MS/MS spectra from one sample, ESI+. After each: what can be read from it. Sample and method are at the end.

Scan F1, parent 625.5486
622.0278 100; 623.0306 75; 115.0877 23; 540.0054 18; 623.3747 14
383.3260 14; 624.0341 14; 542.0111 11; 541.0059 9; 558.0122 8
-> Ion formula C37H73N2O5+; adduct and structure open. Much of the strong signal is not assigned to this ion. Retention 719 s.

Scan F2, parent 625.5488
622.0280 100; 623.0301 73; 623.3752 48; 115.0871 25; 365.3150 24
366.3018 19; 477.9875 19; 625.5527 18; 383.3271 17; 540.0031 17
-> Ion formula probably C37H73N2O5+. A better scan would help confirm this. Much of the strong signal is not assigned to this ion. Retention 750 s.

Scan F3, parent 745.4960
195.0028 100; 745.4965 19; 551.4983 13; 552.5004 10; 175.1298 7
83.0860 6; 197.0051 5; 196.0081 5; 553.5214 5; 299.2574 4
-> Ion formula probably C38H75NaO10P+. Retention 610 s.
Annotated peaks: 83.0860 = C6H11+ | 195.0028 = C3H9NaO6P+ | 553.5214 = C35H69O4+ | 745.4965 = C38H75NaO10P+ (precursor)

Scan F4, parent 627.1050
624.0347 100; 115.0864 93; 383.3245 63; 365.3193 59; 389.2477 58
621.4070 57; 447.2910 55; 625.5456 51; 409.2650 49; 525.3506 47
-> Small ions: 115.0864 C5H11N2O+. Retention 660 s.

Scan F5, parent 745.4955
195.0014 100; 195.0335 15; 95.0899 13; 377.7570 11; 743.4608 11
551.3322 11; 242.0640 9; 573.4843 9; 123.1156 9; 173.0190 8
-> Ion formula probably C38H75NaO10P+. Retention 710 s.

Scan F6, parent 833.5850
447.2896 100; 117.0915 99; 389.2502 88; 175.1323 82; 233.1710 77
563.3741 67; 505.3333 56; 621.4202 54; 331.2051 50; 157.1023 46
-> No annotation. Retention 606 s.

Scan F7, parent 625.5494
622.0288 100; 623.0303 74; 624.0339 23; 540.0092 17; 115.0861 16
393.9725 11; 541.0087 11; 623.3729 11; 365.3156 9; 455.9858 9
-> Ion formula C37H73N2O5+; adduct and structure open. Much of the strong signal is not assigned to this ion. Retention 686 s.

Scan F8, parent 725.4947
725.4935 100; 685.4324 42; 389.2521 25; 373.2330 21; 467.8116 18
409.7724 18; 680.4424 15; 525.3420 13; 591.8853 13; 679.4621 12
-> Losses from the precursor: C2H7N to 680.4424. Retention 827 s.

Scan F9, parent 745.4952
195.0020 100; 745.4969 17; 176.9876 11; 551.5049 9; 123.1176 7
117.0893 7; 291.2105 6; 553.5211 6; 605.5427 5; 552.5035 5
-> Ion formula probably C38H75NaO10P+. Retention 633 s.
Annotated peaks: 117.0893 = C6H13O2+ | 123.1176 = C9H15+ | 195.0020 = C3H9NaO6P+ | 553.5211 = C35H69O4+ | 745.4969 = C38H75NaO10P+ (precursor)

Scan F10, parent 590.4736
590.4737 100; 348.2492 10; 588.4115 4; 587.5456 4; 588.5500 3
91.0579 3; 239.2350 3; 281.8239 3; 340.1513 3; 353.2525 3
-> Ion formula C34H65NNaO5+; adduct and structure open. Another ion of the same compound would help confirm this. Retention 663 s.

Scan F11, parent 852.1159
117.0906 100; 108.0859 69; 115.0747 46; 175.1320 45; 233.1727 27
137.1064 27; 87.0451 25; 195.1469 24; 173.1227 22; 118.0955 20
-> Small ions: 87.0451 C4H7O2+. Retention 624 s.

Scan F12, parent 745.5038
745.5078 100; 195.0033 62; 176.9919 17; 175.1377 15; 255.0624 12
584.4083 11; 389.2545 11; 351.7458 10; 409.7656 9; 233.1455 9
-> Ion formula probably C38H75NaO10P+. Retention 832 s.
Annotated peaks: 176.9919 = C3H7NaO5P+ | 745.5078 = C38H75NaO10P+ (precursor)

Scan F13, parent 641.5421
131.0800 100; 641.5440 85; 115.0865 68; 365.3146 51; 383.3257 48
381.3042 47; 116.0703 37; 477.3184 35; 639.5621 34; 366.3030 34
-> Ion formula probably C37H73N2O6+. A better scan would help confirm this. Confidence 0.71. Retention 572 s.
Annotated peaks: 115.0865 = C5H11N2O+ | 116.0703 = C5H10NO2+ | 131.0800 = C5H11N2O2+ | 365.3146 = C22H41N2O2+ | 366.3030 = C22H40NO3+ | 381.3042 = C23H41O4+ | 383.3257 = C22H43N2O3+ | 641.5440 = C37H73N2O6+ (precursor)

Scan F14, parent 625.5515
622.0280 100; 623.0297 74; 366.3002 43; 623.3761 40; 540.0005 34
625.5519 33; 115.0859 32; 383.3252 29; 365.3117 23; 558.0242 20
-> Ion formula probably C37H73N2O5+. Much of the strong signal is not assigned to this ion. Retention 782 s.

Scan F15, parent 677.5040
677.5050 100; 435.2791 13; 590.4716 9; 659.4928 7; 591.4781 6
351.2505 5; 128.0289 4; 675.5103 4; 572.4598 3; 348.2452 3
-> [M+Na]+ of C37H70N2O7; a weak lead is CC(C)CCCCCCCCCCCC(=O)OC(CCCCCCCCCCCC(C)C)CC(=O)NCC(=O)NC(CO)C(=O)O or something close to it. A better scan would help confirm this. Confidence 0.51. Retention 636 s.
Structure candidates for C37H70N2O7 [M+Na]+, most likely first: CC(C)CCCCCCCCCCCC(=O)OC(CCCCCCCCCCCC(C)C)CC(=O)NCC(=O)NC(CO)C(=O)O, p=0.39 | NAGlySer 15:0/17:0, CCCCCCCCCCCCCCC(=O)OC(CCCCCCCC)CCCCCCCC(=O)NCC(=O)NC(CO)C(=O)O, p=0.06 | CCCC(C)CCCCCCCCCC(CC(=O)NCC(=O)NC(CO)C(=O)O)OC(=O)CCCCCCCCCCCC(C)C, p=0.04 | other, p=0.51
Annotated peaks: 435.2791 = C22H40N2NaO5+ | 572.4598 = C34H63NNaO4+ | 659.4928 = C37H68N2NaO6+ | 677.5050 = C37H70N2NaO7+ (precursor)

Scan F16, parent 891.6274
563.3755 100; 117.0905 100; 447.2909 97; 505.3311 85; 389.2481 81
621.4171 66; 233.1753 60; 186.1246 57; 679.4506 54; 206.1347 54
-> No confident match or formula. Retention 639 s.

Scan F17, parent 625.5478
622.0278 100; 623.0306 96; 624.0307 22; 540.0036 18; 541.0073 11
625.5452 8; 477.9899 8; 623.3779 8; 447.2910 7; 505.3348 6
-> Ion formula C37H73N2O5+; adduct and structure open. A better scan would help confirm this. Much of the strong signal is not assigned to this ion. Retention 662 s.

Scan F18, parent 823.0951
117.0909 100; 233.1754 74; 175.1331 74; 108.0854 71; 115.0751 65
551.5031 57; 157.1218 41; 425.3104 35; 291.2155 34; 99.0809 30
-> No annotation. Retention 609 s.

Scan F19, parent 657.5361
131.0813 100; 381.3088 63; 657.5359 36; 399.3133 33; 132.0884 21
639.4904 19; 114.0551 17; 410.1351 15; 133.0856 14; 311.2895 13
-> Ion formula probably C37H73N2O7+. A better scan would help confirm this. Confidence 0.74. Retention 602 s.
Annotated peaks: 114.0551 = C5H8NO2+ | 131.0813 = C5H11N2O2+ | 381.3088 = C22H41N2O3+ | 399.3133 = C23H43O5+ | 657.5359 = C37H73N2O7+ (precursor)

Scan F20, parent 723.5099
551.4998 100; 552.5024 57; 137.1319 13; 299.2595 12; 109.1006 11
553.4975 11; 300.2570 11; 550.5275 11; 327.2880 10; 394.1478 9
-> Ion formula probably C38H76O10P+. Retention 598 s.
Annotated peaks: 109.1006 = C8H13+ | 137.1319 = C10H17+ | 299.2595 = C18H35O3+ | 327.2880 = C20H39O3+

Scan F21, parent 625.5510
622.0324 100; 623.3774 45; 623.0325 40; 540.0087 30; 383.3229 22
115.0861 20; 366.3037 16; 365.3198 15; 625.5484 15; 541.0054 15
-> Ion formula probably C37H73N2O5+. Much of the strong signal is not assigned to this ion. Retention 815 s.

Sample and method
Source given for the study: environmental samples
Acquired on: maXis
Preparation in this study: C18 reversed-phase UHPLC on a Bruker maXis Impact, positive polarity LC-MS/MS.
Setting: cave
Material: bacterial isolate
Dataset: Cave Bacteria Metabolic Profiling
MassIVE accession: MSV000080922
